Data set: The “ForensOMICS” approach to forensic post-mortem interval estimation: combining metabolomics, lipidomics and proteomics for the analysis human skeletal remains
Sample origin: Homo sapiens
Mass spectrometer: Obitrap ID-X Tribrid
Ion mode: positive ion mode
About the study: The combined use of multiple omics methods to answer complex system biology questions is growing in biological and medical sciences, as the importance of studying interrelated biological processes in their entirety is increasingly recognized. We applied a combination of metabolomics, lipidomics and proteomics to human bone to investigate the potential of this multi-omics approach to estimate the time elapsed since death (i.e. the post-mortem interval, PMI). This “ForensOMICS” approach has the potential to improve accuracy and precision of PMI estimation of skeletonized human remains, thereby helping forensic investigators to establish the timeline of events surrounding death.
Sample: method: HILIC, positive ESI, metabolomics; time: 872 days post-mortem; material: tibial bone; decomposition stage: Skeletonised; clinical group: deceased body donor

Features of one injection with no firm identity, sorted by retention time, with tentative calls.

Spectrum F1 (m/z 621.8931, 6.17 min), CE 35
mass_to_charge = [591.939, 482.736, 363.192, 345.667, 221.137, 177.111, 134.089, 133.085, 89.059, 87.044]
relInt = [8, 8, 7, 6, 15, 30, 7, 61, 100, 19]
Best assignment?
Not annotated. The spectrum may be mixed.

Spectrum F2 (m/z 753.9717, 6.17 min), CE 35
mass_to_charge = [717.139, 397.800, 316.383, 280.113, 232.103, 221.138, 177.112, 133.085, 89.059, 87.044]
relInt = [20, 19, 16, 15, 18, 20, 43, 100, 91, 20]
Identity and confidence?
Not annotated. The spectrum may be mixed.

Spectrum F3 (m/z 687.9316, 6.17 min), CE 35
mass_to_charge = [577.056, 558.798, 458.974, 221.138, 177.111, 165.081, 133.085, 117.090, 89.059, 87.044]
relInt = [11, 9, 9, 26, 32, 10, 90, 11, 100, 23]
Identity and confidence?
No confident match or formula. The spectrum may be mixed.

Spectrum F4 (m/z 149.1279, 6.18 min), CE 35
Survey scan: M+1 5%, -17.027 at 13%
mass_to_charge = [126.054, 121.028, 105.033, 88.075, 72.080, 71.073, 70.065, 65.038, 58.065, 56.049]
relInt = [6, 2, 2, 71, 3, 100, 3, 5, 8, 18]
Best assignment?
Ion C6H17N2O2+, likely [M+H]+ of C6H16N2O2; structure open. Confidence 0.89.
Structure candidates for C6H16N2O2 [M+H]+, most likely first: N,N,N',N'-tetramethylethane-1,2-diamine oxide, C[N+](C)([O-])CC[N+](C)(C)[O-] (in silico): 19%; N'-ethyl-N-methylpropane-1,3-diamine oxide, CC[NH+]([O-])CCC[NH+](C)[O-]: 8%; N-ethyl-N-[2-[ethyl(hydroxy)amino]ethyl]hydroxylamine, CCN(O)CCN(O)CC: 7%; not listed: 66%

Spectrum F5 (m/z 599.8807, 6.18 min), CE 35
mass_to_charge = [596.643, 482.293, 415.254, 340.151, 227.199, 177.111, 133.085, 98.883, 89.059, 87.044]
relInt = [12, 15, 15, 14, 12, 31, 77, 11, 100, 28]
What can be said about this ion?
No confident match or formula. The spectrum may be mixed.

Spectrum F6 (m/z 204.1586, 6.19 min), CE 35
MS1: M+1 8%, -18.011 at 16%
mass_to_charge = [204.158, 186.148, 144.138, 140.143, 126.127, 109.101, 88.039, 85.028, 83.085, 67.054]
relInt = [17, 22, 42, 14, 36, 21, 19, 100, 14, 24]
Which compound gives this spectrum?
Neutral losses: H2O to 186.148, C2H4O2 to 144.138, CH2O2 + H2O to 140.143. Best ion formula, uncertain: C10H22NO3+. This spectrum alone may not be enough to confirm it. Confidence 0.81.
Structure candidates for C10H21NO3 [M+H]+, most likely first: CCCCCCC(O)C(N)CC(=O)O (in silico): 6%; CCCCCC(O)CC(N)CC(=O)O (in silico): 5%; not listed: 89%

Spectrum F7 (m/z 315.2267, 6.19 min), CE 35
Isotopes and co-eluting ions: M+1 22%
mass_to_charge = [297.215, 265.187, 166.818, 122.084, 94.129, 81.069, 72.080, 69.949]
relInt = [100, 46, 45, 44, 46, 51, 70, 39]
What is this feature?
Neutral losses: H2O to 297.215. Best ion formula, uncertain: C16H31N2O4+. Confidence 0.68.
Structure candidates, most likely first: CCCCC(CN(O)C=O)C(=O)C(NC(=O)C(C)C)C(C)C as [M+H]+: 12%; COC(C)(C)C12CC(O)(C(C)C)ON1C1CCCCC1N2O as [M+H]+: 4%; CC(O)C(O)C=CC=CCCC=CC(=O)NCC(C)(C)O as [M+NH4]+: 4%; not listed: 80%

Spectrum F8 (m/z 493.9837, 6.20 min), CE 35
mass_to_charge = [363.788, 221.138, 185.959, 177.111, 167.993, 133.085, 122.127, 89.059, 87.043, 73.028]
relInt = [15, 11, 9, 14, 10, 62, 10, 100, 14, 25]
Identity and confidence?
No confident match or formula. The spectrum may be mixed.

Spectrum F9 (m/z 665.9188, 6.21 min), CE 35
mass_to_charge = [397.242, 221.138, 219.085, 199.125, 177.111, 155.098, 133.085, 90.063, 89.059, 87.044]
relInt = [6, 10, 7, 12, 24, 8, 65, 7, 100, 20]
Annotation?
No annotation. The spectrum may be mixed.

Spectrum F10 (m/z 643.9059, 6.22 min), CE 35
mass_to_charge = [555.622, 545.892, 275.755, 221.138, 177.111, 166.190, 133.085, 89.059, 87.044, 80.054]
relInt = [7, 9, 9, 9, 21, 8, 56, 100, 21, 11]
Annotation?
No confident match or formula. The spectrum may be mixed.

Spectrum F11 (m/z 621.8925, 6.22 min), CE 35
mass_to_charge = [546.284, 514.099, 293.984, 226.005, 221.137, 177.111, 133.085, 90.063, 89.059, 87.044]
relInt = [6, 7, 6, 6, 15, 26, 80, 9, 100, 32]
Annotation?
Unassigned. The spectrum may be mixed.

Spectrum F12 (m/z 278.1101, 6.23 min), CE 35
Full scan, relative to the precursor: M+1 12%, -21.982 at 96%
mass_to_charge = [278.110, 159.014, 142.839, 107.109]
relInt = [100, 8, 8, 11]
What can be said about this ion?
Composition C11H17N3NaO4+; not identified further. Another ion of the same compound would help confirm this.

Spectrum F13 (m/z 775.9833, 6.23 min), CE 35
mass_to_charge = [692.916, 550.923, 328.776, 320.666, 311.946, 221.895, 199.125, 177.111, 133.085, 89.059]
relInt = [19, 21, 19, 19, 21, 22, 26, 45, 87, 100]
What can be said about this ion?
No confident match or formula. The spectrum may be mixed.

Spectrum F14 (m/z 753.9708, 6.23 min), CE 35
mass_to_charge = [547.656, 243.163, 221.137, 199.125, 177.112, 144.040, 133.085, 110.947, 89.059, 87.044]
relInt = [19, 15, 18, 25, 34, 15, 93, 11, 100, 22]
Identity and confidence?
Unassigned. The spectrum may be mixed.

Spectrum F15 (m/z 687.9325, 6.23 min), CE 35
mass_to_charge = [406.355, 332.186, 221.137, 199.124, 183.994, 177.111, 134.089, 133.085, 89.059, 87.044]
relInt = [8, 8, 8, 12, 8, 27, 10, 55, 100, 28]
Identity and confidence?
Unassigned. The spectrum may be mixed.
